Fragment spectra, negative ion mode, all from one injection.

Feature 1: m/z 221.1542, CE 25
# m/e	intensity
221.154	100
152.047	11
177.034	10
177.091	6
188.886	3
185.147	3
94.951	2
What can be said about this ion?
Composition C14H21O2-; not identified further. May be an in-source fragment. The spectrum may be mixed. Retention time: 14.0 min.

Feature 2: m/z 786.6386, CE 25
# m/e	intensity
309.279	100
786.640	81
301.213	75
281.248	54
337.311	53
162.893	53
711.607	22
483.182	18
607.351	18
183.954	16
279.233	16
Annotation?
Probably PE O-40:1, C45H90NO7P, as [M-H]-. (p = 0.82). Retention time: 14.0 min.
Assigned peaks: m/z 279.233 C18H31O2-; m/z 281.248 C18H33O2-; m/z 309.279 C20H37O2-; m/z 337.311 C22H41O2-; m/z 711.607 C43H84O5P-; m/z 786.640 C45H89NO7P- precursor

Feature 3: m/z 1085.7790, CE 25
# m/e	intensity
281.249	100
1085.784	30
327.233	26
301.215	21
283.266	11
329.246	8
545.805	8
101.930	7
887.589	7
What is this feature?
C64H110O11P-; most likely C64H111O11P as [M-H]-. No structure assigned. Likely class: Glycerophospholipids. A better scan would help confirm this. (p = 0.86). Retention time: 14.0 min.
Assigned peaks: m/z 281.249 C18H33O2-; m/z 327.233 C22H31O2-; m/z 1085.784 C64H110O11P- precursor
Ranked candidates for C64H111O11P [M-H]-: CCC=CCC=CCC=CCC=CCC=CCC=CCCC(=O)OC(COC(=O)CCCCCCCC=CCCCCCCCC)COP(=O)(O)OCC(CO)OC(=O)CCCCCCCCCCCCCCCCC: 0.30; none of these: 0.70

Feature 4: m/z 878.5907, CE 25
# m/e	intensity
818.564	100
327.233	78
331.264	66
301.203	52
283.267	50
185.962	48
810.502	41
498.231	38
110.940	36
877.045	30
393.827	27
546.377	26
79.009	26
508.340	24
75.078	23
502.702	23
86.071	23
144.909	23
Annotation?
Tentative composition C49H85NO10P-. Retention time: 14.0 min.

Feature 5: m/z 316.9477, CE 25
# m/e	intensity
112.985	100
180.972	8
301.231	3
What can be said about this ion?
Likely inorganic or metal-containing ion. (p = 0.80). Retention time: 14.0 min.

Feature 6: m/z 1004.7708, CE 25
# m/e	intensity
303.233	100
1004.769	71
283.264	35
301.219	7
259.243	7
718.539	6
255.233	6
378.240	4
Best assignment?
C59H107NO9P-; most likely C59H108NO9P as [M-H]-. No structure assigned. Likely class: Glycerophospholipids. (p = 0.98). Retention time: 14.0 min.
Assigned peaks: m/z 255.233 C16H31O2-; m/z 259.243 C19H31-; m/z 283.264 C18H35O2-; m/z 303.233 C20H31O2-; m/z 718.539 C39H77NO8P-; m/z 1004.769 C59H107NO9P- precursor
Ranked candidates for C59H108NO9P [M-H]-: CCC=CCC=CCC=CCC=CCCCCCCC(=O)OC(COC(=O)CCCCCCCCCCCCCCCCC)COP(=O)(O)OCCNC(=O)CCCCCCCCCCCCCCC: 0.30; CCC=CCC=CCC=CCC=CCCCCCCC(=O)OCC(COP(=O)(O)OCCNC(=O)CCCCCCCCCCCCCCC)OC(=O)CCCCCCCCCCCCCCCCC: 0.10; none of these: 0.60

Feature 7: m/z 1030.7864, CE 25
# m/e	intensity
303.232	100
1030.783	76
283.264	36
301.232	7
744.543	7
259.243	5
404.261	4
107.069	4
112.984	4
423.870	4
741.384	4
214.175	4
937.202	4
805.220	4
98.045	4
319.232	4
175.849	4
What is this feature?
C61H109NO9P-; most likely C61H110NO9P as [M-H]-. No structure assigned. Likely class: Glycerophospholipids. (p = 0.94). Retention time: 14.0 min.
Assigned peaks: m/z 259.243 C19H31-; m/z 283.264 C18H35O2-; m/z 303.232 C20H31O2-; m/z 1030.783 C61H109NO9P- precursor
Ranked candidates for C61H110NO9P [M-H]-: CCC=CCC=CCC=CCC=CCCCCCCC(=O)OC(COC(=O)CCCCCCCCCCCCCCCCC)COP(=O)(O)OCCNC(=O)CCCCCCCCCC=CCCCCCC: 0.30; CCC=CCC=CCC=CCC=CCCCCCCC(=O)OCC(COP(=O)(O)OCCNC(=O)CCCCCCCC=CCCCCCCCC)OC(=O)CCCCCCCCCCCCCCCCC: 0.19; none of these: 0.51

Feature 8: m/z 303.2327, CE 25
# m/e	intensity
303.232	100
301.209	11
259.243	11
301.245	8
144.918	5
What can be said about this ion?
Tentative composition C20H31O2-. May be an in-source fragment. Retention time: 14.0 min.

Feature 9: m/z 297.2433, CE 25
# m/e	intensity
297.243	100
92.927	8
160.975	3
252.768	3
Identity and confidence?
Tentative composition C18H33O3-. A better scan would help confirm this. Retention time: 14.0 min.

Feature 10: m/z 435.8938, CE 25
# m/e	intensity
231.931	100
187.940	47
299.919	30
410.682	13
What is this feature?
Likely inorganic or metal-containing ion. (p = 0.80). Retention time: 14.1 min.

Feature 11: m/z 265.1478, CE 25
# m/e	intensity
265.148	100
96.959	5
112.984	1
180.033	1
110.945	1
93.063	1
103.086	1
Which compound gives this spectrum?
Tentative composition C12H25O4S-. A better scan would help confirm this. Retention time: 14.1 min.

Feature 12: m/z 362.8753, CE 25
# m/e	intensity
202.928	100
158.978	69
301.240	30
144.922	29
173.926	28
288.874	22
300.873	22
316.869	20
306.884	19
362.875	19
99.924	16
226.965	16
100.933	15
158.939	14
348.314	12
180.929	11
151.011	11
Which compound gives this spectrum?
Likely inorganic or metal-containing ion. (p = 0.80). Retention time: 14.1 min.

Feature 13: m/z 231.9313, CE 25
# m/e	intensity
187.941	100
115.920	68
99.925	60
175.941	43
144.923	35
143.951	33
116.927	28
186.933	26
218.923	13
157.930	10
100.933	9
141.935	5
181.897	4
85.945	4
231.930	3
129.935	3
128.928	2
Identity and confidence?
Likely inorganic or metal-containing ion. (p = 0.80). Retention time: 14.1 min.

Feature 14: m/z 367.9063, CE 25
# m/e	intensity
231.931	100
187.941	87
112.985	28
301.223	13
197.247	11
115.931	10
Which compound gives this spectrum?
Likely inorganic or metal-containing ion. (p = 0.80). Retention time: 14.1 min.

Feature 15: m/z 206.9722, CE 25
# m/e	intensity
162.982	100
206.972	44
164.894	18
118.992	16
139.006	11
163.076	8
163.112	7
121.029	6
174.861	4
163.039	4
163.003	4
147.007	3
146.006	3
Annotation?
Likely inorganic or metal-containing ion. (p = 0.80) The spectrum may be mixed. Retention time: 14.1 min.

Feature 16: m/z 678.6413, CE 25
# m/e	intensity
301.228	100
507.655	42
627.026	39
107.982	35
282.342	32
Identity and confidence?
Tentative composition C43H84NO4-. A better scan would help confirm this. Much of the strong signal is not assigned to this ion. Retention time: 14.1 min.

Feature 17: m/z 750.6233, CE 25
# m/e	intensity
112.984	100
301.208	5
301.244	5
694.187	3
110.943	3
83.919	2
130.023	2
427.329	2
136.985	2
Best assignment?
Tentative composition C43H83F3NO5-. This ion alone may not settle the call. Retention time: 14.2 min.

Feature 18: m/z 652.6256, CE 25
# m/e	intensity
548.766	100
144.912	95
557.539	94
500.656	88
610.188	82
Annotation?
Tentative composition C41H82NO4-. A better scan would help confirm this. Much of the strong signal is not assigned to this ion. Retention time: 14.2 min.

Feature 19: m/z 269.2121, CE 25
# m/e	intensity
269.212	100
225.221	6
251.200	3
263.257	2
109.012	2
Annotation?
Composition C16H29O3-; not identified further. Retention time: 14.2 min.

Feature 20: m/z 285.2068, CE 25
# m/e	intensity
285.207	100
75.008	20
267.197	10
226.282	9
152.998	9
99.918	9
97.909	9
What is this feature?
Tentative composition C16H29O4-. A better scan would help confirm this. Retention time: 14.2 min.

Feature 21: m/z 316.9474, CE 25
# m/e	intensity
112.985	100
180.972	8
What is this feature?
Probably not a sample metabolite as such: salt cluster ion, C5HO6F6Na2-. (p = 0.95). Retention time: 14.3 min.

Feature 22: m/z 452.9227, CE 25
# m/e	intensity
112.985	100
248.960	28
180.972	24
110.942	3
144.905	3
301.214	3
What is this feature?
Likely inorganic or metal-containing ion. (p = 0.80). Retention time: 14.3 min.

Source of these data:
Species: Mus musculus
Mass spectrometer: Thermo Q Exactive Plus Orbitrap
Preparation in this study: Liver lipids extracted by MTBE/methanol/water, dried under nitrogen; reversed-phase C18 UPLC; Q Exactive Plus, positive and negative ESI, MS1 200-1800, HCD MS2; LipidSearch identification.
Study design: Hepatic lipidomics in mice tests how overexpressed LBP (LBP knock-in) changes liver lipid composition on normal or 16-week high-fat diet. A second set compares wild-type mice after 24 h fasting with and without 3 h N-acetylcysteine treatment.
Treatment: 24 h fasting, no NAC
Material: liver
Method: negative mode, reversed phase C18
Genotype: wild type
Data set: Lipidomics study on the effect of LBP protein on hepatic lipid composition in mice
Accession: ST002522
